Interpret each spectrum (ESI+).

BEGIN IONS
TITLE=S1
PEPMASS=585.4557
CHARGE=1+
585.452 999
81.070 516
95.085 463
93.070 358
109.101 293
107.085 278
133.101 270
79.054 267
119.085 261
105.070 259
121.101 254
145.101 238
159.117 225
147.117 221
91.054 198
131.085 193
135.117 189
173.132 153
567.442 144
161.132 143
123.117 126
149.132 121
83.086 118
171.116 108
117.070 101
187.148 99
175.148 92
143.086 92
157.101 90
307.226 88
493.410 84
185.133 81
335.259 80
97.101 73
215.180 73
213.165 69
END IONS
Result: Tentative formulas, best first: C34H65O5S+ (score 0.25, explains 100%). Small ions: 119.085 C9H11+, 109.101 C8H13+, 107.085 C8H11+, 105.070 C8H9+, 95.085 C7H11+, 93.070 C7H9+, 81.070 C6H9+, 79.054 C6H7+. Retention time: 10.3 min.

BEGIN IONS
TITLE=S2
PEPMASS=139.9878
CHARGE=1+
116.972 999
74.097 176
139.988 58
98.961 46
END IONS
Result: Likely inorganic or metal-containing ion. Retention time: 10.3 min.

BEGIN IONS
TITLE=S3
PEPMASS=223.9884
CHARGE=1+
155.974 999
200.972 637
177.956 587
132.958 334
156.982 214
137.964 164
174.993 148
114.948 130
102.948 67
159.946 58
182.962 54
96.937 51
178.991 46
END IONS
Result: Likely inorganic or metal-containing ion. Retention time: 10.4 min.

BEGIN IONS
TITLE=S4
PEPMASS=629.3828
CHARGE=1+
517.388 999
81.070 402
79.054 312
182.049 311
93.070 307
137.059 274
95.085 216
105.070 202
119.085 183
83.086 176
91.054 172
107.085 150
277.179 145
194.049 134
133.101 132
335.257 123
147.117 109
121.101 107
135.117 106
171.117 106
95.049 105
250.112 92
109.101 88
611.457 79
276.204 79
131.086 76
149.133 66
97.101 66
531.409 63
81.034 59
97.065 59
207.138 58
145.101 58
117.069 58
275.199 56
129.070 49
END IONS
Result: Small ions: 119.085 C9H11+, 105.070 C8H9+, 95.085 C7H11+, 93.070 C7H9+, 91.054 C7H7+, 83.086 C6H11+, 81.070 C6H9+, 79.054 C6H7+. Retention time: 10.5 min.

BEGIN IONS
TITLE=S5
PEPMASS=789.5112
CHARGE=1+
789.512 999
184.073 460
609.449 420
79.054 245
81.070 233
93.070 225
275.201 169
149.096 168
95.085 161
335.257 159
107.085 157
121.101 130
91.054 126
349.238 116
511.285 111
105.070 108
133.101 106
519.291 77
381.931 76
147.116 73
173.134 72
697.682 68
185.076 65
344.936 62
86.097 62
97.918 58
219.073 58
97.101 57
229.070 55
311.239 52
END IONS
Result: Neutral losses: C6H12O6 to 609.449. Small ions: 149.096 C10H13O+, 107.085 C8H11+, 105.070 C8H9+, 95.085 C7H11+, 93.070 C7H9+, 91.054 C7H7+, 81.070 C6H9+, 79.054 C6H7+. Retention time: 10.5 min.

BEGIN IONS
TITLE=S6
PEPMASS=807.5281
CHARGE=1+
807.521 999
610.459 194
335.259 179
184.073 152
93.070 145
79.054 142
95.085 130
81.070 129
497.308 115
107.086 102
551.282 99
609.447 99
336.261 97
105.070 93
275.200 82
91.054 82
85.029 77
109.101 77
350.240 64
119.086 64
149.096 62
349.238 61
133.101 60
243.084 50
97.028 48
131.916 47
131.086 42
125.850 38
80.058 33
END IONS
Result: Small ions: 107.086 C8H11+, 105.070 C8H9+, 95.085 C7H11+, 93.070 C7H9+, 91.054 C7H7+, 85.029 C4H5O2+, 81.070 C6H9+, 79.054 C6H7+. Retention time: 10.5 min.

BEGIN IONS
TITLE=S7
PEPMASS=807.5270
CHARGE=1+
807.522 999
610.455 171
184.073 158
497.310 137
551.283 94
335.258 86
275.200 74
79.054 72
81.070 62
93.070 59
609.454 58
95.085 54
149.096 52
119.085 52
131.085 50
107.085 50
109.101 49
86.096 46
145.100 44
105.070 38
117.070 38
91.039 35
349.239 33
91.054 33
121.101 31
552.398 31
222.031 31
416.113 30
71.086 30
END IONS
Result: Small ions: 149.096 C10H13O+, 131.085 C10H11+, 119.085 C9H11+, 107.085 C8H11+, 95.085 C7H11+, 93.070 C7H9+, 81.070 C6H9+, 79.054 C6H7+. Retention time: 10.6 min.

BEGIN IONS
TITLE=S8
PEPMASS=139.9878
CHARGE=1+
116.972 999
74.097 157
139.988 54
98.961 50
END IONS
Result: Likely inorganic or metal-containing ion. This scan alone may not settle the call. Retention time: 10.6 min.

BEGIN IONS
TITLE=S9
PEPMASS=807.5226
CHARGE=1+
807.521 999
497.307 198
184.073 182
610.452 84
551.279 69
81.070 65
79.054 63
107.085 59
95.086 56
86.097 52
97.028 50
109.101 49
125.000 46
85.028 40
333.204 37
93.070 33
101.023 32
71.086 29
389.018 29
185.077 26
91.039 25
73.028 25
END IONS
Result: Small ions: 109.101 C8H13+, 107.085 C8H11+, 97.028 C5H5O2+, 95.086 C7H11+, 86.097 C5H12N+, 85.028 C4H5O2+, 81.070 C6H9+, 79.054 C6H7+. Retention time: 10.6 min.

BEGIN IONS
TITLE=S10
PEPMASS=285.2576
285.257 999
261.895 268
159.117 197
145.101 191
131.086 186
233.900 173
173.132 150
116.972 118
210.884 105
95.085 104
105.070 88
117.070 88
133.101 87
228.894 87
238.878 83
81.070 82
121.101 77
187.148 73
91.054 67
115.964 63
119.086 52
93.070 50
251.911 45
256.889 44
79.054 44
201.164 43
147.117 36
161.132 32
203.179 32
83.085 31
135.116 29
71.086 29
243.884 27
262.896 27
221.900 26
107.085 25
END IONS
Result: Composition C21H33+; not identified further. Retention time: 10.6 min.

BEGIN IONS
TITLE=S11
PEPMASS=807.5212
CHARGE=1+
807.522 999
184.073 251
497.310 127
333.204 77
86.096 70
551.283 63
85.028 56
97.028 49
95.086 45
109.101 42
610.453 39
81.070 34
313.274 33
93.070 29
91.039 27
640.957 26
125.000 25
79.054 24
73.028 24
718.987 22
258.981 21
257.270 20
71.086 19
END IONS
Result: Small ions: 109.101 C8H13+, 97.028 C5H5O2+, 95.086 C7H11+, 93.070 C7H9+, 91.039 C3H7O3+, 86.096 C5H12N+, 85.028 C4H5O2+, 81.070 C6H9+. Retention time: 10.6 min.

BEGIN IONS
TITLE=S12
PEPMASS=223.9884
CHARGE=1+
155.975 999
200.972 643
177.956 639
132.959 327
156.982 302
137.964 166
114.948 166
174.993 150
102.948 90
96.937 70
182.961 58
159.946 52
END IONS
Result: Likely inorganic or metal-containing ion. Retention time: 10.7 min.

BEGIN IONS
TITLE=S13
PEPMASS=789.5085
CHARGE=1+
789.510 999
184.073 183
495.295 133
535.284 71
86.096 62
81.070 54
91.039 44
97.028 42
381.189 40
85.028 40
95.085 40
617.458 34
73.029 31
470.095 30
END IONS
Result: Small ions: 95.085 C7H11+, 91.039 C3H7O3+, 86.096 C5H12N+, 85.028 C4H5O2+, 81.070 C6H9+, 73.029 C3H5O2+. Retention time: 10.7 min.

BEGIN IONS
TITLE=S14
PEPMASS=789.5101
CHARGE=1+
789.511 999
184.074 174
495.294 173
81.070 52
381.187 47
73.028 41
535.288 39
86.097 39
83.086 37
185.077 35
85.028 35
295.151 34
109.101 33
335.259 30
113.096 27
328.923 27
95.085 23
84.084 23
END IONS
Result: Small ions: 113.096 C7H13O+, 109.101 C8H13+, 95.085 C7H11+, 86.097 C5H12N+, 85.028 C4H5O2+, 83.086 C6H11+, 81.070 C6H9+, 73.028 C3H5O2+. Retention time: 10.7 min.

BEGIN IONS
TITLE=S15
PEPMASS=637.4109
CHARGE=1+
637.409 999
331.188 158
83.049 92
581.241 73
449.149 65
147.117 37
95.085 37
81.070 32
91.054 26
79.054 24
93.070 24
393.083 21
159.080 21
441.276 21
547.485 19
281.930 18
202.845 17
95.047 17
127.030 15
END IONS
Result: Small ions: 95.085 C7H11+, 93.070 C7H9+, 91.054 C7H7+, 83.049 C5H7O+, 81.070 C6H9+, 79.054 C6H7+. Retention time: 10.7 min.

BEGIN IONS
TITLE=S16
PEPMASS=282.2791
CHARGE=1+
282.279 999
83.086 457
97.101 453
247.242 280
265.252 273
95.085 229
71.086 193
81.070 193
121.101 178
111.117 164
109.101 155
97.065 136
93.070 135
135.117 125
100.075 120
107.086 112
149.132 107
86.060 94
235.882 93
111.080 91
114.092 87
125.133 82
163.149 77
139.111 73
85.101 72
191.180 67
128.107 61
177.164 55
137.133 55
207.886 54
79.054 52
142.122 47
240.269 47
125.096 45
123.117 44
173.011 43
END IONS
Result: A weak lead: FA 18:1 amide, C18H35NO, [M+H]+. Retention time: 10.7 min.

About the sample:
Listed for the study as a whole: Homo sapiens, Solanum lycopersicum
Acquired on: Q Exactive
Study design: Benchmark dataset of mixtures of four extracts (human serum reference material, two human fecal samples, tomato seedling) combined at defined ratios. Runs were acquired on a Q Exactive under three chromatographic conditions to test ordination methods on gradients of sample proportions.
Run details: extract: 70/30 methanol/water, SPE; group: mixture percent fecal 1_fecal 2_tomato_serum: 25_0_75_0; method: C18-RTshift chromatography, positive mode, Q Exactive; material: mixture of extracts
Study: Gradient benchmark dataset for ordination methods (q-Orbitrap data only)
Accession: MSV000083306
